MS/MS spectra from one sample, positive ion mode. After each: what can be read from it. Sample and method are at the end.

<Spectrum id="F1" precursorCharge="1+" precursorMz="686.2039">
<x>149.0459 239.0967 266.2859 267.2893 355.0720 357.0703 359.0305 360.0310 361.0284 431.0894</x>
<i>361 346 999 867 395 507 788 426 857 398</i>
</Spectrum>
Likely siloxane background ion. tR 1318 s.

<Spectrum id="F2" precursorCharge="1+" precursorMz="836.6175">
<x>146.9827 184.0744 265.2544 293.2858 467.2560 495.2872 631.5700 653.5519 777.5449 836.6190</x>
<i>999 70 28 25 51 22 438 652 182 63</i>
<label>"C2H5NaO4P+" "" "" "" "C23H41NaO6P+" "" "C41H75O4+" "" "C43H79NaO8P+ (C3H9N lost)" "C46H88NNaO8P+ precursor"</label>
</Spectrum>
Likely formula C46H88NO8P ([M+Na]+, ion C46H88NNaO8P+). Class: Glycerophospholipids. A better scan would help confirm this. tR 1341 s.

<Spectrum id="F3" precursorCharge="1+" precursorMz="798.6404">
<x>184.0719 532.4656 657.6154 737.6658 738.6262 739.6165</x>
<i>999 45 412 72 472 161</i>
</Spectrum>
Composition C46H89NO7P+; not identified further. A better scan would help confirm this. tR 1375 s.

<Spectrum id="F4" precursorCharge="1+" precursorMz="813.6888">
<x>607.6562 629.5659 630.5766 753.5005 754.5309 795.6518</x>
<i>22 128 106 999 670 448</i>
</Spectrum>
Composition C47H94N2O6P+; not identified further. A better scan would help confirm this. Some main peaks are unassigned, so the spectrum may be mixed. tR 1401 s.

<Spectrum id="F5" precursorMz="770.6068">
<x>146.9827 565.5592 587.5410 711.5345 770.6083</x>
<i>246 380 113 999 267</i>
<label>"C2H5NaO4P+" "C37H73O3+" "C37H72NaO3+" "C39H77NaO7P+ (C3H9N lost)" "C42H86NNaO7P+ precursor"</label>
</Spectrum>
Likely formula C42H86NO7P ([M+Na]+, ion C42H86NNaO7P+). Class: Glycerophospholipids. tR 1379 s.

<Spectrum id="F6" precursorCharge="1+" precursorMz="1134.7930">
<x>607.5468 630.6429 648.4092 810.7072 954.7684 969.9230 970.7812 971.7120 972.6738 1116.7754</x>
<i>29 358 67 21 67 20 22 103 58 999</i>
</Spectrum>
Tentative composition C60H112NO18+. tR 1375 s.

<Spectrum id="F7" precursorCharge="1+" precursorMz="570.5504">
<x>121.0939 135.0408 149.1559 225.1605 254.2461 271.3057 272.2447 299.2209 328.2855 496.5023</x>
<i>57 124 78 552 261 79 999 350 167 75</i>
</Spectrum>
Tentative composition C35H72NO4+. A better scan would help confirm this. Some main peaks are unassigned, so the spectrum may be mixed. tR 1372 s.

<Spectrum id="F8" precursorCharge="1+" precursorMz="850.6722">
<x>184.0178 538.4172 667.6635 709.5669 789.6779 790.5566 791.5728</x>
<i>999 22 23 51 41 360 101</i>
<label>"C7H7NO3P+" "" "" "" "" "" ""</label>
</Spectrum>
Tentatively the lipid PC 42:3 (C50H94NO8P, [M+H-H2O]+). A better scan would help confirm this. tR 1397 s.

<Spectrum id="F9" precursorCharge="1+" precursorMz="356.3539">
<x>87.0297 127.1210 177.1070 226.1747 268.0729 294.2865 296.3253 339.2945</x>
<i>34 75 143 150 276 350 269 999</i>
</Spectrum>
Tentative composition C22H46NO2+. tR 1361 s.

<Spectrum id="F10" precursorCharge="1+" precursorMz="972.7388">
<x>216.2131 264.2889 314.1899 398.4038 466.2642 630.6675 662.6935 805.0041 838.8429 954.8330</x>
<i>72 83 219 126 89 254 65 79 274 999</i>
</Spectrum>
Composition C54H102NO13+; not identified further. A better scan would help confirm this. tR 1395 s.

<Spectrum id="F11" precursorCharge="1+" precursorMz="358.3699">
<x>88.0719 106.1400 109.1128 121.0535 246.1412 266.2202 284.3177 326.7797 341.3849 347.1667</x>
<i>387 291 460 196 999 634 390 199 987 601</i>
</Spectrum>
Tentative composition C22H48NO2+. tR 1369 s.

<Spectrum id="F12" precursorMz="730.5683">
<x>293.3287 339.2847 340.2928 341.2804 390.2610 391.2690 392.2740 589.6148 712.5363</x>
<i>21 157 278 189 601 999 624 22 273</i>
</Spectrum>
Tentative composition C41H79NO7P+. What was isolated is the M+2 isotope of that ion. tR 1323 s.

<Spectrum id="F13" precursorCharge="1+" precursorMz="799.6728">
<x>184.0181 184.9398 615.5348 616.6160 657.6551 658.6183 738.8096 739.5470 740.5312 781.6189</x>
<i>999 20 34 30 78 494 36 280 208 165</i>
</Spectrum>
Tentative composition C46H92N2O6P+. A better scan would help confirm this. tR 1370 s.

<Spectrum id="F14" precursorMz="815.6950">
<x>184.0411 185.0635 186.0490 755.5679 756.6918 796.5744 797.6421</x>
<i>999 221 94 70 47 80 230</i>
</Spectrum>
Tentatively the lipid SM 42:2;O2 (C47H93N2O6P, [M+H]+). What was isolated is the M+2 isotope of that ion. tR 1403 s.

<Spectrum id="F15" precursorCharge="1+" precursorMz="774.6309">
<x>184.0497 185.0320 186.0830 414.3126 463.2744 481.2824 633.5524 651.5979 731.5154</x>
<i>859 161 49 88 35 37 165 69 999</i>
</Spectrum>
Tentative composition C44H87NO7P+. What was isolated is the M+2 isotope of that ion. tR 1321 s.

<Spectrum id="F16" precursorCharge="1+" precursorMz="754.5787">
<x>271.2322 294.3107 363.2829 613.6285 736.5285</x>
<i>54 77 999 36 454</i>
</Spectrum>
Tentative composition C43H81NO7P+. tR 1377 s.

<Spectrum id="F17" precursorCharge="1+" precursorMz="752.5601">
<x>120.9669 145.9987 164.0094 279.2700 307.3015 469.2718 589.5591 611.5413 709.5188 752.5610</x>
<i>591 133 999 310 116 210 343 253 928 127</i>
<label>"" "C2H6NNaO3P+" "C2H8NNaO4P+" "C19H35O+" "C21H39O+" "C23H43NaO6P+" "C39H73O3+" "C39H72NaO3+" "C39H75NaO7P+ (C2H5N lost)" "C41H80NNaO7P+ precursor"</label>
</Spectrum>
Likely formula C41H80NO7P ([M+Na]+, ion C41H80NNaO7P+). Class: Glycerophospholipids. A better scan would help confirm this. tR 1389 s.

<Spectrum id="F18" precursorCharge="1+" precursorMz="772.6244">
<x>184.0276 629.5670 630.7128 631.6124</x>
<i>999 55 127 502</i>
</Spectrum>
Tentative composition C44H87NO7P+. tR 1339 s.

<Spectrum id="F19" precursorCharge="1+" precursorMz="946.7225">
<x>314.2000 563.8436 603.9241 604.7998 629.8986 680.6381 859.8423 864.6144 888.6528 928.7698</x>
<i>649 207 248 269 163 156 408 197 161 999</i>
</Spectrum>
Tentative composition C52H100NO13+. A better scan would help confirm this. tR 1397 s.

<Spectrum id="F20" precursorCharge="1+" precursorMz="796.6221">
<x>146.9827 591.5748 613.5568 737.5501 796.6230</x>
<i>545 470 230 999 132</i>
<label>"C2H5NaO4P+" "C39H75O3+" "C39H74NaO3+" "C41H79NaO7P+ (C3H9N lost)" "C44H88NNaO7P+ precursor"</label>
</Spectrum>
Tentative composition C44H88NNaO7P+. Class: Glycerophospholipids. tR 1392 s.

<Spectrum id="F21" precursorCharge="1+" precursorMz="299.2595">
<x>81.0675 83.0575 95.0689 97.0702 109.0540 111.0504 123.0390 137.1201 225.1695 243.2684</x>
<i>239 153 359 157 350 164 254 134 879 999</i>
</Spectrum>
Likely formula C18H34O3 ([M+H]+, ion C18H35O3+). Some main peaks are unassigned, so the spectrum may be mixed. tR 1374 s.

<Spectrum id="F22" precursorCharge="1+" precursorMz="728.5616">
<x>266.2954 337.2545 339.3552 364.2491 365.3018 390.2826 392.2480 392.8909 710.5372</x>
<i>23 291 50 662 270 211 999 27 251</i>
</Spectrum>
Tentative composition C41H79NO7P+. A better scan would help confirm this. tR 1339 s.

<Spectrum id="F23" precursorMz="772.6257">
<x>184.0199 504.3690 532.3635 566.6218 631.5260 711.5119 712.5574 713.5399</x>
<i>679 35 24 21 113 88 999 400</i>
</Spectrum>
Tentative composition C44H87NO7P+. A better scan would help confirm this. tR 1386 s.

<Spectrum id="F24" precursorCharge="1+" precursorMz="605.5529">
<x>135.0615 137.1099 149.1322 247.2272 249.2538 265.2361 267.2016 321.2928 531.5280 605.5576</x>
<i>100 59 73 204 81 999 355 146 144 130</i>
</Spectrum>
Tentative composition C39H73O4+. A better scan would help confirm this. Some main peaks are unassigned, so the spectrum may be mixed. tR 1351 s.

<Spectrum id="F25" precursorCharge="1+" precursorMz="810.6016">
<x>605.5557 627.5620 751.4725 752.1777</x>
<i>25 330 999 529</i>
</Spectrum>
Tentative composition C44H86NNaO8P+. A better scan would help confirm this. Some main peaks are unassigned, so the spectrum may be mixed. tR 1333 s.

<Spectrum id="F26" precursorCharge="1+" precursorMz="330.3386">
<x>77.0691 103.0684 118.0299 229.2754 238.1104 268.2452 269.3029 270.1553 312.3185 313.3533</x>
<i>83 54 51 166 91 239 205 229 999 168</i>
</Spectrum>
Tentative composition C20H44NO2+. Some main peaks are unassigned, so the spectrum may be mixed. tR 1366 s.

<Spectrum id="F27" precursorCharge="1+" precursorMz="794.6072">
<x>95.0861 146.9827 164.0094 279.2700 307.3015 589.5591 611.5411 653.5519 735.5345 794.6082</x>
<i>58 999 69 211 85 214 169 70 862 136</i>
<label>"C7H11+" "C2H5NaO4P+" "C2H8NNaO4P+" "C19H35O+" "C21H39O+" "C39H73O3+" "C39H72NaO3+" "" "C41H77NaO7P+ (C3H9N lost)" "C44H86NNaO7P+ precursor"</label>
</Spectrum>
Tentatively the lipid PC O-36:2 (C44H86NO7P, [M+Na]+). tR 1373 s.

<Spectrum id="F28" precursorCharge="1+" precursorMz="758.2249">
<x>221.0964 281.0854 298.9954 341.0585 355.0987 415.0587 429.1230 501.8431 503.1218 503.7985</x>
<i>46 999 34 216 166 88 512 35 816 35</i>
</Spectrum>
Likely siloxane background ion. A better scan would help confirm this. tR 1380 s.

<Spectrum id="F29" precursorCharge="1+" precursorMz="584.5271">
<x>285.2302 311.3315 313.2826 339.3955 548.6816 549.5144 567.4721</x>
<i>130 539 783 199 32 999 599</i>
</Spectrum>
Tentative composition C35H70NO5+. tR 1341 s.

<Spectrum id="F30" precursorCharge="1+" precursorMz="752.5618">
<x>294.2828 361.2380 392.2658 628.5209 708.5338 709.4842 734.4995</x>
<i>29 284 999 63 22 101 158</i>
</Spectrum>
Tentative composition C43H79NO7P+. tR 1331 s.

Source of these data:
Species: Homo sapiens
Instrument: LTQ Orbitrap Velos
Time: 48 h
Treatment: viral protein NSP4 plasmid
Strain: HEK293T
Material: cells
Project: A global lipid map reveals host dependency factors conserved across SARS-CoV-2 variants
